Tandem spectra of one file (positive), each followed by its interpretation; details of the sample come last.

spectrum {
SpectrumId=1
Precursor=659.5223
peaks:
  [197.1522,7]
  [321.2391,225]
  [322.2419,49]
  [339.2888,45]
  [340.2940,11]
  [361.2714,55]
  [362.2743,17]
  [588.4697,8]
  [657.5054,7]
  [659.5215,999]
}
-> Ion C39H72NaO6+, likely [M+Na]+ of C39H72O6; structure open. RT = 11.4 min.
Peak formulas, by exact mass: m/z 659.5215 precursor; m/z 361.2714 C23H37O3+; m/z 339.2888 C21H39O3+
Chance of each structure for C39H72O6 [M+Na]+: CCCCCCC(O)CC=CCCCCCCCC(=O)OCCCOC(=O)CCCCCCCC=CCC(O)CCCCCC (0.21); CCCCCCC(O)CC=CCCCCCCCC(=O)OCC(C)OC(=O)CCCCCCCC=CCC(O)CCCCCC (0.19); CCCCCCCCC1OC1CCCCCCCC(=O)OCC(C)OC(=O)CCCCCCCC1OC1CCCCCCCC (0.05); something else (0.55)

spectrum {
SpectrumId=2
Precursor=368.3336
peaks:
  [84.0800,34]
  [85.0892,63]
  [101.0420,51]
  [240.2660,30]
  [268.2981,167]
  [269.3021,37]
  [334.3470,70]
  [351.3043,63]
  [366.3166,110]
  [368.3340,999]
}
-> Mass differences fit NH3 to 351.3043. By mass alone: 84.0800 C5H10N+. RT = 11.4 min

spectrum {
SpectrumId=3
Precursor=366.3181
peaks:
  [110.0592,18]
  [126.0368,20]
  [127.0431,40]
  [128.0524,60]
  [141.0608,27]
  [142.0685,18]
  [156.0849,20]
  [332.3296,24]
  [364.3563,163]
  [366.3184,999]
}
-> Mass differences fit H2S to 332.3296. RT = 11.6 min

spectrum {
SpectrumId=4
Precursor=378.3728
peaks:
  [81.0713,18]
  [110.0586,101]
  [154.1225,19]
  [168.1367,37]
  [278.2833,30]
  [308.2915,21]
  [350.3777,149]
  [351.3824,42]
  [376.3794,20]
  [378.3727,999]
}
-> Ranked ion formulas (unconfirmed): C25H48NO+ (score 0.82, explains 52%). If right, neutral C25H47NO, [M+H]+. If C25H48NO+: peaks explained: 350.3777 C24H48N+, 308.2915 C20H38NO+, 278.2833 C19H36N+, 168.1367 C10H18NO+, 154.1225 C9H16NO+, 110.0586 C6H8NO+. RT = 11.8 min

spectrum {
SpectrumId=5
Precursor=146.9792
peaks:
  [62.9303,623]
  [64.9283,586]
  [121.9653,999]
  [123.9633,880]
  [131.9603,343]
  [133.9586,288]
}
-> Reads as inorganic or metal-containing ion. RT = 11.9 min

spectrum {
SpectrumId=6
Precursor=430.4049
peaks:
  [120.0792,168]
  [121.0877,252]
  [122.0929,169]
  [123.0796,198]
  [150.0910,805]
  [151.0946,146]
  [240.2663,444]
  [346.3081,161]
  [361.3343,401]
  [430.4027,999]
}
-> By mass alone: 150.0910 C9H12NO+, 120.0792 C8H10N+. RT = 11.9 min

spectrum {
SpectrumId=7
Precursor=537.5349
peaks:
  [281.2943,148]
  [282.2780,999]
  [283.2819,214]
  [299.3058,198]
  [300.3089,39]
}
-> Tentatively N-[2-(hexadecanoylamino)ethyl]hexadecanamide, CCCCCCCCCCCCCCCC(=O)NCCNC(=O)CCCCCCCCCCCCCCC or a related isomer (C34H68N2O2, [M+H]+). Likely class: Fatty Acyls. RT = 12.0 min.
Peak formulas, by exact mass: m/z 282.2780 C18H36NO+; m/z 281.2943 C18H37N2+
Chance of each structure for C34H68N2O2 [M+H]+: N-[2-(hexadecanoylamino)ethyl]hexadecanamide, CCCCCCCCCCCCCCCC(=O)NCCNC(=O)CCCCCCCCCCCCCCC (0.68); something else (0.32)

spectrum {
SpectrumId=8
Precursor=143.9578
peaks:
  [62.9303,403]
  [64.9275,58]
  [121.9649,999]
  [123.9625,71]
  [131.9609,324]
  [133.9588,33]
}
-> Reads as inorganic or metal-containing ion. RT = 12.0 min

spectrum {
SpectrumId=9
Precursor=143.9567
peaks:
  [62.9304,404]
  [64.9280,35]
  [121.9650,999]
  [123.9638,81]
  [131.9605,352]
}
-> Reads as inorganic or metal-containing ion. RT = 12.0 min

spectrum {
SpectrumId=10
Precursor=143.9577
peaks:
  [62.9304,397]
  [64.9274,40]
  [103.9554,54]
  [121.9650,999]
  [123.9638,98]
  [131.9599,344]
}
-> Reads as inorganic or metal-containing ion. RT = 12.1 min

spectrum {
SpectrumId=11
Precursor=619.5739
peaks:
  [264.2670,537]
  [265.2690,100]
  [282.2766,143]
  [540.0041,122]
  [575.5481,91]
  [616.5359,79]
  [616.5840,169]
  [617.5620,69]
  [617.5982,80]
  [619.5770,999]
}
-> Reads as inorganic or metal-containing ion. A better scan would help confirm this. RT = 12.2 min

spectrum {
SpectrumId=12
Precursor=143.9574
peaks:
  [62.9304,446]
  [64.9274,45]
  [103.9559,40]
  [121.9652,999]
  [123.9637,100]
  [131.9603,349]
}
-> Reads as inorganic or metal-containing ion. RT = 12.2 min

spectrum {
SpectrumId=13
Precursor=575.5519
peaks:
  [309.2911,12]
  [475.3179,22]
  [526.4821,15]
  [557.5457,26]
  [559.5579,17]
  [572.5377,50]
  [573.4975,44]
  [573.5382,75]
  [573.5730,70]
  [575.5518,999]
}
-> Reads as inorganic or metal-containing ion. RT = 12.2 min

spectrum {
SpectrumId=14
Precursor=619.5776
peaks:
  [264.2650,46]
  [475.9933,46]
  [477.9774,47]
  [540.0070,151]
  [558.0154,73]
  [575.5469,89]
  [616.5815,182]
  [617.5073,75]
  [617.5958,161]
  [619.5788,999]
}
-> Reads as inorganic or metal-containing ion. RT = 12.2 min

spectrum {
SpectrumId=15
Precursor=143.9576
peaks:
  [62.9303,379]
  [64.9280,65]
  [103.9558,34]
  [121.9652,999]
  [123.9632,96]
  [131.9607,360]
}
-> Reads as inorganic or metal-containing ion. RT = 12.2 min

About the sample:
Source given for the study: food metagenome
Acquired on: maXis
Sample metadata: material: food; method: C18 reverse phase, positive ESI, maXis Impact HD; extract: ethanol-water
Data set: GFOP - Food - Plate1-26;28
Accession: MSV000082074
